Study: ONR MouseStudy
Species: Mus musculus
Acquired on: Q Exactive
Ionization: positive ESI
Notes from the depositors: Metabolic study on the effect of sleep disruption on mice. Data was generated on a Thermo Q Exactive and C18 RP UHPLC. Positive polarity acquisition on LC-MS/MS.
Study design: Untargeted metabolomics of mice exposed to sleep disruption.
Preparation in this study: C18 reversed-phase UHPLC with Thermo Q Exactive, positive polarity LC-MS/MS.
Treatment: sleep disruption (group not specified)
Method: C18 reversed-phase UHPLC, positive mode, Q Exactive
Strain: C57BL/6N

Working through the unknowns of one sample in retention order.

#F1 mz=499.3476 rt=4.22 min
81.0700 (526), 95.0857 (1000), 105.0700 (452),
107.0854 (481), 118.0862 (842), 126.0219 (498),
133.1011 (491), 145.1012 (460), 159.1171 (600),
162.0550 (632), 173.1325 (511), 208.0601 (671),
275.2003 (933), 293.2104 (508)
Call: By mass alone: 173.1325 C13H17+, 159.1171 C12H15+, 145.1012 C11H13+, 118.0862 C5H12NO2+, 107.0854 C8H11+, 105.0700 C8H9+, 95.0857 C7H11+, 81.0700 C6H9+.

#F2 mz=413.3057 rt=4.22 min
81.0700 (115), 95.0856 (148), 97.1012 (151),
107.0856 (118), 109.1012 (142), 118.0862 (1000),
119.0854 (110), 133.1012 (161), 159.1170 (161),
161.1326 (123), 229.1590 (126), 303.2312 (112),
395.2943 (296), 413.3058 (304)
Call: Composition C27H41O3+; not identified further. Likely class: Steroids and steroid derivatives. Estimated probability 0.92.
Possible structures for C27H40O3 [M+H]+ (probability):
- 0.10 Calcipotriol, C=C1C(=CC=C2CCCC3(C)C2CCC3C(C)C=CC(O)C2CC2)CC(O)CC1O
- 0.90 other
Peaks:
- 81.0700: C6H9+
- 95.0856: C7H11+
- 97.1012: C7H13+
- 107.0856: C8H11+
- 109.1012: C8H13+
- 119.0854: C9H11+
- 159.1170: C12H15+
- 161.1326: C12H17+
- 229.1590: C16H21O+
- 303.2312: C20H31O2+
- 395.2943: C27H39O2+ loss of H2O
- 413.3058: C27H41O3+ (precursor)

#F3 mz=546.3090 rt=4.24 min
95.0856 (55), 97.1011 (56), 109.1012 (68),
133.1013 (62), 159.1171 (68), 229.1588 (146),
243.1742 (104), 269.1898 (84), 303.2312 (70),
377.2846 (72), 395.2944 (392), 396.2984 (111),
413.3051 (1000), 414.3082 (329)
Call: Ion formula probably C27H48NO8S+.

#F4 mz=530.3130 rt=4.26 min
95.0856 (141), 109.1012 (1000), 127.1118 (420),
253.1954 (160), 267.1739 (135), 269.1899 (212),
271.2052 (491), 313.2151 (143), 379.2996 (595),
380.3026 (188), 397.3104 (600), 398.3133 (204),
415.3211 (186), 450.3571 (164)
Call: Losses from the precursor: SO3 to 450.3571. By mass alone: 109.1012 C8H13+, 95.0856 C7H11+.

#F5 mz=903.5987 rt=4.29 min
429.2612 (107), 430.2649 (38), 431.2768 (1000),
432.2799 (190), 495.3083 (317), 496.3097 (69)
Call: Ion formula probably C50H83N2O12+. This ion alone may not settle the call. Estimated probability 0.59.

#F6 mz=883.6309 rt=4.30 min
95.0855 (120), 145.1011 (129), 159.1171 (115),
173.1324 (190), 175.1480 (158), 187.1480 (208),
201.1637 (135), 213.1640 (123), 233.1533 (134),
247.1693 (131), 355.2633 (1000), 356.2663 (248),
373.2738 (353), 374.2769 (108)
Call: Tentatively the lipid CAR 17:2;O2 (C24H43NO6, [2M+H]+). This ion alone may not settle the call. Estimated probability 0.78.
Peaks:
- 95.0855: C7H11+
- 145.1011: C11H13+
- 159.1171: C12H15+
- 173.1324: C13H17+
- 175.1480: C13H19+
- 187.1480: C14H19+
- 201.1637: C15H21+
- 213.1640: C16H21+
- 233.1533: C15H21O2+
- 247.1693: C16H23O2+
- 355.2633: C24H35O2+
- 373.2738: C24H37O3+

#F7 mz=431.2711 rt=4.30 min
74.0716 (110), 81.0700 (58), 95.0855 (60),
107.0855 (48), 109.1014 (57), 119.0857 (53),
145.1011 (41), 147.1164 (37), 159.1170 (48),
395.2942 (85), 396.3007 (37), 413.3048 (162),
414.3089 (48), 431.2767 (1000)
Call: Losses from the precursor: HCl to 395.2942. By mass alone: 159.1170 C12H15+, 147.1164 C11H15+, 145.1011 C11H13+, 119.0857 C9H11+, 109.1014 C8H13+, 107.0855 C8H11+, 95.0855 C7H11+, 81.0700 C6H9+, 74.0716 C2H8N3+.

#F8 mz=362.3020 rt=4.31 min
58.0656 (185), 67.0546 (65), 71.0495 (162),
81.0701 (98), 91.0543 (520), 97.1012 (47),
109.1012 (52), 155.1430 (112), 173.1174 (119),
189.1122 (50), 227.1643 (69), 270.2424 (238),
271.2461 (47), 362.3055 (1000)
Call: Ion formula probably C23H40NO2+. Estimated probability 0.77.
Peaks:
- 58.0656: C3H8N+
- 67.0546: C5H7+
- 71.0495: C4H7O+
- 81.0701: C6H9+
- 91.0543: C7H7+
- 97.1012: C7H13+
- 109.1012: C8H13+
- 155.1430: C10H19O+
- 270.2424: C16H32NO2+ loss of C7H8
- 362.3055: C23H40NO2+ (precursor)

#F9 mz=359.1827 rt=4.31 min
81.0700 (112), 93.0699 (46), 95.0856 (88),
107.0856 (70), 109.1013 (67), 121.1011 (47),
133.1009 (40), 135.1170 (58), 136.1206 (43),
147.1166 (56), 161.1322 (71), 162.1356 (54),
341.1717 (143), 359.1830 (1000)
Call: Ion formula probably C19H28NaO5+. Estimated probability 0.55.
Peaks:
- 81.0700: C6H9+
- 93.0699: C7H9+
- 95.0856: C7H11+
- 107.0856: C8H11+
- 109.1013: C8H13+
- 135.1170: C10H15+
- 147.1166: C11H15+
- 161.1322: C12H17+
- 341.1717: C19H26NaO4+ loss of H2O
- 359.1830: C19H28NaO5+ (precursor)

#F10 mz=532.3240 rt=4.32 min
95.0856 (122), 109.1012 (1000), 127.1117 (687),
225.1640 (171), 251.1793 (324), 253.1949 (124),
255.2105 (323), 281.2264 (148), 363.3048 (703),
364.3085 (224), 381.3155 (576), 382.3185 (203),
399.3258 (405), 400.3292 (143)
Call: By mass alone: 109.1012 C8H13+, 95.0856 C7H11+. Candidate ion formulas, none certain: C28H47NNaO7+ (score 0.14, explains 100%).

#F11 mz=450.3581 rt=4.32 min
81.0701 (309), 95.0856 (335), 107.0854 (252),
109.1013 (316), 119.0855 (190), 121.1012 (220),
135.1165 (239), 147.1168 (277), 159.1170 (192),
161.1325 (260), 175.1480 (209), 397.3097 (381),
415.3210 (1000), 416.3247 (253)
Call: C27H48NO4+; most likely C27H44O4 as [M+NH4]+. No structure assigned. Likely class: Steroids and steroid derivatives. Estimated probability 0.79.
Peaks:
- 81.0701: C6H9+
- 95.0856: C7H11+
- 107.0854: C8H11+
- 109.1013: C8H13+
- 119.0855: C9H11+
- 135.1165: C10H15+
- 147.1168: C11H15+
- 159.1170: C12H15+
- 161.1325: C12H17+
- 175.1480: C13H19+
- 397.3097: C27H41O2+ loss of 2 H2O + NH3
- 415.3210: C27H43O3+ loss of H2O + NH3

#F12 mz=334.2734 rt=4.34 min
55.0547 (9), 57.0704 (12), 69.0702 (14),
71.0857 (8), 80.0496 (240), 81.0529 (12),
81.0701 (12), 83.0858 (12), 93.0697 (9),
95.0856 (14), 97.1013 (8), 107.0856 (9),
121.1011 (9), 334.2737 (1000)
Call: [M]+ of C21H36NO2; probably 16-pyridin-1-ium-1-ylhexadecanoic acid, O=C(O)CCCCCCCCCCCCCCC[n+]1ccccc1 or a near isomer. Estimated probability 0.72.
Possible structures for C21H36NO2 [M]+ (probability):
- 0.72 16-pyridin-1-ium-1-ylhexadecanoic acid, O=C(O)CCCCCCCCCCCCCCC[n+]1ccccc1
- 0.28 other
Peaks:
- 57.0704: C4H9+
- 69.0702: C5H9+
- 80.0496: C5H6N+
- 81.0701: C6H9+
- 83.0858: C6H11+
- 95.0856: C7H11+
- 334.2737: C21H36NO2+ (precursor)

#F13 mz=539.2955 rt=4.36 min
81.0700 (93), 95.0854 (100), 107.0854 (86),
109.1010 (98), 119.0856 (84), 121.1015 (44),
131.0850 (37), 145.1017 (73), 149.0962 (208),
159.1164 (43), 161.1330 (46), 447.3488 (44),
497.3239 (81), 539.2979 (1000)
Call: By mass alone: 161.1330 C12H17+, 159.1164 C12H15+, 145.1017 C11H13+, 131.0850 C10H11+, 119.0856 C9H11+, 109.1010 C8H13+, 107.0854 C8H11+, 95.0854 C7H11+, 81.0700 C6H9+. Candidate ion formulas, none certain: C27H43N2O9+ (score 0.14, explains 86%).

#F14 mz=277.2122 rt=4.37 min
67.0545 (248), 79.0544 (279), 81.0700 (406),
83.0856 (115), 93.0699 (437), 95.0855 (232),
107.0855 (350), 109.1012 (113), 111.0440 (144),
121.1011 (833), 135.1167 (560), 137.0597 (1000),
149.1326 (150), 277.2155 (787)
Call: Candidate ion formulas, none certain: C13H29N2O4+ (score 0.79, explains 97%). The first would be C13H28N2O4 as [M+H]+. Assuming C13H29N2O4+: fragment formulas: 149.1326 C11H17+, 137.0597 C8H9O2+, 135.1167 C10H15+, 111.0440 C6H7O2+, 109.1012 C8H13+, 107.0855 C8H11+, 95.0855 C7H11+, 93.0699 C7H9+, 83.0856 C6H11+, 81.0700 C6H9+, 79.0544 C6H7+, 67.0545 C5H7+.

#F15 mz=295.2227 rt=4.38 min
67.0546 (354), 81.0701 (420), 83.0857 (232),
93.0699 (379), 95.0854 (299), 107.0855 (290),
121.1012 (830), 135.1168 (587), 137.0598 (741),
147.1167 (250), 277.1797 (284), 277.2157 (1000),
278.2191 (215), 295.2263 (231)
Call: By mass alone: 95.0854 C7H11+, 93.0699 C7H9+, 83.0857 C6H11+, 81.0701 C6H9+, 67.0546 C5H7+.

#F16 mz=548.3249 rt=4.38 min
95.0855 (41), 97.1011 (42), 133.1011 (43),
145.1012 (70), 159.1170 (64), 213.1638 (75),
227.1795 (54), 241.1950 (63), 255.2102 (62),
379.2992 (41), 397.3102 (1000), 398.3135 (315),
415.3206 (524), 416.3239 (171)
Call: C27H50NO8S+; most likely C27H46O8S as [M+NH4]+. No structure assigned.

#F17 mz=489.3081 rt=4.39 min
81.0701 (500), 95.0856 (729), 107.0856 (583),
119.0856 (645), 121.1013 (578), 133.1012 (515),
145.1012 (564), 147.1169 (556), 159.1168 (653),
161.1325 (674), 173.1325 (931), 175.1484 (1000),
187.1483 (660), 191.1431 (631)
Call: By mass alone: 173.1325 C13H17+, 161.1325 C12H17+, 159.1168 C12H15+, 147.1169 C11H15+, 145.1012 C11H13+, 119.0856 C9H11+, 107.0856 C8H11+, 95.0856 C7H11+, 81.0701 C6H9+. Candidate ion formulas, none certain: C25H45O9+ (score 0.14, explains 100%).

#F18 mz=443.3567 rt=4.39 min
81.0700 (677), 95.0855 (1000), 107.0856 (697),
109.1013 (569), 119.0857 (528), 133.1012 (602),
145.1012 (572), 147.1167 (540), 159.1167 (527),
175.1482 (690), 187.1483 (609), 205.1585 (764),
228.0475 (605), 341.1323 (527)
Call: Candidate ion formulas, none certain: C23H47N4O4+ (score 0.51, explains 90%). The first would be C23H46N4O4 as [M+H]+. Assuming C23H47N4O4+: peaks explained: 205.1585 C14H21O+, 187.1483 C14H19+, 175.1482 C13H19+, 159.1167 C12H15+, 147.1167 C11H15+, 145.1012 C11H13+, 119.0857 C9H11+, 109.1013 C8H13+, 107.0856 C8H11+, 95.0855 C7H11+, 81.0700 C6H9+.

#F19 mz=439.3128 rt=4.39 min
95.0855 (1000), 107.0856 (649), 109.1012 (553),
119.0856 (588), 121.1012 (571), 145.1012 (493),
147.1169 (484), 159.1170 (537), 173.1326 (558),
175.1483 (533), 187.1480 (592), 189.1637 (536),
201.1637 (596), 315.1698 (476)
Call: By mass alone: 173.1326 C13H17+, 159.1170 C12H15+, 147.1169 C11H15+, 145.1012 C11H13+, 119.0856 C9H11+, 109.1012 C8H13+, 107.0856 C8H11+, 95.0855 C7H11+. Candidate ion formulas, none certain: C28H43N2S+ (score 0.12, explains 95%).

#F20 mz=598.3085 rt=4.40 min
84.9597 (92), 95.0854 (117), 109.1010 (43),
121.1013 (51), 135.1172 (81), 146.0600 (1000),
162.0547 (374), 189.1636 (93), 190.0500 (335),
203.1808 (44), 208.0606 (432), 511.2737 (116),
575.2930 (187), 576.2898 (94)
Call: By mass alone: 135.1172 C10H15+, 95.0854 C7H11+.

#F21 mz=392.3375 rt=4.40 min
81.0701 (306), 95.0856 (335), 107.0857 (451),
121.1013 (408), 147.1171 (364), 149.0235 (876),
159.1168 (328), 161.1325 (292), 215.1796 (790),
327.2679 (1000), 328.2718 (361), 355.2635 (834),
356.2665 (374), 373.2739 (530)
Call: By mass alone: 161.1325 C12H17+, 159.1168 C12H15+, 147.1171 C11H15+, 107.0857 C8H11+, 95.0856 C7H11+, 81.0701 C6H9+.

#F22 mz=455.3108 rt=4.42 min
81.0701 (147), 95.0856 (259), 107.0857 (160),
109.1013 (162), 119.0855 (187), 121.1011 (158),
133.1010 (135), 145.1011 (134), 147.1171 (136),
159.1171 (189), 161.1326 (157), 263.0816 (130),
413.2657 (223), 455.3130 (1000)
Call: Ion formula probably C27H44NaO4+. This ion alone may not settle the call. Estimated probability 0.65.
Peaks:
- 81.0701: C6H9+
- 95.0856: C7H11+
- 107.0857: C8H11+
- 109.1013: C8H13+
- 119.0855: C9H11+
- 145.1011: C11H13+
- 147.1171: C11H15+
- 159.1171: C12H15+
- 161.1326: C12H17+
- 413.2657: C24H38NaO4+ loss of C3H6
- 455.3130: C27H44NaO4+ (precursor)

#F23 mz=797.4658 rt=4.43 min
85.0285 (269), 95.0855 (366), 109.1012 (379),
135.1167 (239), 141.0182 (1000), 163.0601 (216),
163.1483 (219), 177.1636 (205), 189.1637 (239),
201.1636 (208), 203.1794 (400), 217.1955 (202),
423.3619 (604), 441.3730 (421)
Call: [M+H]+ of C42H68O14; a weak lead is Soyasaponin III, CC1(C)CC(O)C2(C)CCC3(C)C(=CCC4C5(C)CCC(OC6OC(C(=O)O)C(O)C(O)C6OC6OC(CO)C(O)C(O)C6O)C(C)(CO)C5CCC43C)C2C1 or something close to it. Estimated probability 0.52.
Possible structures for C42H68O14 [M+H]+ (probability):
- 0.29 Soyasaponin III, CC1(C)CC(O)C2(C)CCC3(C)C(=CCC4C5(C)CCC(OC6OC(C(=O)O)C(O)C(O)C6OC6OC(CO)C(O)C(O)C6O)C(C)(CO)C5CCC43C)C2C1
- 0.71 other
Peaks:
- 85.0285: C4H5O2+
- 95.0855: C7H11+
- 109.1012: C8H13+
- 135.1167: C10H15+
- 141.0182: C6H5O4+
- 163.0601: C6H11O5+
- 163.1483: C12H19+
- 177.1636: C13H21+
- 189.1637: C14H21+
- 201.1636: C15H21+
- 203.1794: C15H23+
- 217.1955: C16H25+
- 423.3619: C30H47O+
- 441.3730: C30H49O2+

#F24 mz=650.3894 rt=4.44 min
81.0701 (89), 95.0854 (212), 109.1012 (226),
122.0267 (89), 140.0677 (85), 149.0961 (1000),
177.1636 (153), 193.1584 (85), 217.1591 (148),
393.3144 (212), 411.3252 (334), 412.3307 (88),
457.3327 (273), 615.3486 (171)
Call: C35H56NO10+; most likely C35H52O10 as [M+NH4]+. No structure assigned. Estimated probability 0.78.
Peaks:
- 81.0701: C6H9+
- 95.0854: C7H11+
- 109.1012: C8H13+
- 149.0961: C10H13O+
- 177.1636: C13H21+
- 193.1584: C13H21O+
- 217.1591: C15H21O+
- 393.3144: C28H41O+
- 411.3252: C28H43O2+
- 457.3327: C29H45O4+

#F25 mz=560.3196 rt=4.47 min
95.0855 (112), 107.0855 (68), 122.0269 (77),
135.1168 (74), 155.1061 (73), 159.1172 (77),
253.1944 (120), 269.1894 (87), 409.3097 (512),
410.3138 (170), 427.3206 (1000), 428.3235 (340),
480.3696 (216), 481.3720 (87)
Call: Composition C28H50NO8S+; not identified further.

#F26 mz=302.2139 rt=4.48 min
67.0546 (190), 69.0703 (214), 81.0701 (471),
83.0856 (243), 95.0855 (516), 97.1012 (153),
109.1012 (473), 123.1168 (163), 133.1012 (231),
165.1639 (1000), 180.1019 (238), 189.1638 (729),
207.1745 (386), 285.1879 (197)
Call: Ion formula probably C16H32NO2S+. Estimated probability 0.81.
Peaks:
- 67.0546: C5H7+
- 69.0703: C5H9+
- 81.0701: C6H9+
- 83.0856: C6H11+
- 95.0855: C7H11+
- 97.1012: C7H13+
- 109.1012: C8H13+
- 123.1168: C9H15+
- 165.1639: C12H21+
- 189.1638: C14H21+
- 207.1745: C14H23O+ loss of C2H9NOS
- 285.1879: C16H29O2S+ loss of NH3

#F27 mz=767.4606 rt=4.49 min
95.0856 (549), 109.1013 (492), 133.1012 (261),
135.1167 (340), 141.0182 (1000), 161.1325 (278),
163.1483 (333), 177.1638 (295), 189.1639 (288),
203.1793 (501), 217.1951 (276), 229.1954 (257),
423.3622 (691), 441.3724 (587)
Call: [M+H]+ of C41H66O13; probably Soyasaponin IV, CC1(C)CC(O)C2(C)CCC3(C)C(=CCC4C5(C)CCC(OC6OC(C(=O)O)C(O)C(O)C6OC6OCC(O)C(O)C6O)C(C)(CO)C5CCC43C)C2C1 or a near isomer. Likely class: Prenol lipids. Estimated probability 0.89.
Possible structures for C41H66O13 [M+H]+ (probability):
- 0.18 Soyasaponin IV, CC1(C)CC(O)C2(C)CCC3(C)C(=CCC4C5(C)CCC(OC6OC(C(=O)O)C(O)C(O)C6OC6OCC(O)C(O)C6O)C(C)(CO)C5CCC43C)C2C1
- 0.82 other
Peaks:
- 95.0856: C7H11+
- 109.1013: C8H13+
- 135.1167: C10H15+
- 141.0182: C6H5O4+
- 161.1325: C12H17+
- 163.1483: C12H19+
- 177.1638: C13H21+
- 189.1639: C14H21+
- 203.1793: C15H23+
- 217.1951: C16H25+
- 229.1954: C17H25+
- 423.3622: C30H47O+
- 441.3724: C30H49O2+

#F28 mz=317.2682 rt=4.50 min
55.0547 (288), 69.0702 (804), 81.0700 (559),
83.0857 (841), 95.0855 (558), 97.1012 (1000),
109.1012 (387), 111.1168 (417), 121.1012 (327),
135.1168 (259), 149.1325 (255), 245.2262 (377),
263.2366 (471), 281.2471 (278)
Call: [M+H]+ of C18H36O4; probably 9,10-Dihydroxystearic acid, CCCCCCCCC(O)C(O)CCCCCCCC(=O)O or a near isomer. Likely class: Fatty Acyls. Estimated probability 0.84.
Peaks:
- 55.0547: C4H7+
- 69.0702: C5H9+
- 81.0700: C6H9+
- 83.0857: C6H11+
- 95.0855: C7H11+
- 97.1012: C7H13+
- 109.1012: C8H13+
- 111.1168: C8H15+
- 135.1168: C10H15+
- 149.1325: C11H17+
- 245.2262: C18H29+ loss of H8O4
- 263.2366: C18H31O+ loss of 3 H2O
- 281.2471: C18H33O2+ loss of 2 H2O

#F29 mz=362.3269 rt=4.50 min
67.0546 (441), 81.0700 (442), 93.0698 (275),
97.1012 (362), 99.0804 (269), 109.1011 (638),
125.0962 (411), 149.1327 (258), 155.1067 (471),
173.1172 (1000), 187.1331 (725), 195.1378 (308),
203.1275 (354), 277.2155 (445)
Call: Candidate ion formulas, none certain: C20H44NO4+ (score 0.57, explains 90%). The first would be C20H40O4 as [M+NH4]+. Assuming C20H44NO4+: main product ions: 195.1378 C12H19O2+, 187.1331 C10H19O3+, 173.1172 C9H17O3+, 155.1067 C9H15O2+, 149.1327 C11H17+, 125.0962 C8H13O+, 109.1011 C8H13+, 99.0804 C6H11O+, 97.1012 C7H13+, 93.0698 C7H9+, 81.0700 C6H9+, 67.0546 C5H7+.
